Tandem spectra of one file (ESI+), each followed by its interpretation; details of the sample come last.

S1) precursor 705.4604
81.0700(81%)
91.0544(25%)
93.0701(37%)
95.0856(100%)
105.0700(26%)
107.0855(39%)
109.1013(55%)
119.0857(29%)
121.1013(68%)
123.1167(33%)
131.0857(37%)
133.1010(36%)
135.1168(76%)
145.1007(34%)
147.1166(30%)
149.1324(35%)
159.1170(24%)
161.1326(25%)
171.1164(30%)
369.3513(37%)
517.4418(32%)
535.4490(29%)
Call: Fragments with one fitting formula: 171.1164 C13H15+, 161.1326 C12H17+, 159.1170 C12H15+, 149.1324 C11H17+, 147.1166 C11H15+, 135.1168 C10H15+, 131.0857 C10H11+, 123.1167 C9H15+, 121.1013 C9H13+, 119.0857 C9H11+, 109.1013 C8H13+, 107.0855 C8H11+, 105.0700 C8H9+, 95.0856 C7H11+, 93.0701 C7H9+, 91.0544 C7H7+, 81.0700 C6H9+. Ranked ion formulas (unconfirmed): C39H66N2O7P+ (100% of fragment height). Observed at 471 s.

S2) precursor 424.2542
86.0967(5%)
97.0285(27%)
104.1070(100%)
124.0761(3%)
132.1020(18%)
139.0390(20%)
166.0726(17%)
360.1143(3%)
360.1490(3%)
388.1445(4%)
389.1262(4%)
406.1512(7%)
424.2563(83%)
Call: Ranked ion formulas (unconfirmed): C19H38NO9+ (59% of fragment height). Under C19H38NO9+: fragments: 139.0390 C7H7O3+, 97.0285 C5H5O2+. Observed at 217 s.

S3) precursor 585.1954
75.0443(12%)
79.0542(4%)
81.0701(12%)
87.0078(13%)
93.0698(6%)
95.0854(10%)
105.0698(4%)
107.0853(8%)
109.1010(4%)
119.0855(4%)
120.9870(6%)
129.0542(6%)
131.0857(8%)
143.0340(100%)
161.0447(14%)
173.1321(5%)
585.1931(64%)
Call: Fragments with one fitting formula: 173.1321 C13H17+, 161.0447 C6H9O5+, 143.0340 C6H7O4+, 131.0857 C10H11+, 107.0853 C8H11+, 95.0854 C7H11+, 93.0698 C7H9+, 87.0078 C3H3O3+, 81.0701 C6H9+, 75.0443 C3H7O2+. Ranked ion formulas (unconfirmed): C30H33O12+ (91% of fragment height). Observed at 469 s.

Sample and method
Source given for the study: environmental samples
Instrument: Q Exactive
Preparation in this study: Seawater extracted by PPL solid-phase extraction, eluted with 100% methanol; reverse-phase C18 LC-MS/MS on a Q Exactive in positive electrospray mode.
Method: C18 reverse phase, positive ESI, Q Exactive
Latitude and longitude as deposited: 34.85 N, 121.54 W
Material: seawater dissolved organic matter
Extract: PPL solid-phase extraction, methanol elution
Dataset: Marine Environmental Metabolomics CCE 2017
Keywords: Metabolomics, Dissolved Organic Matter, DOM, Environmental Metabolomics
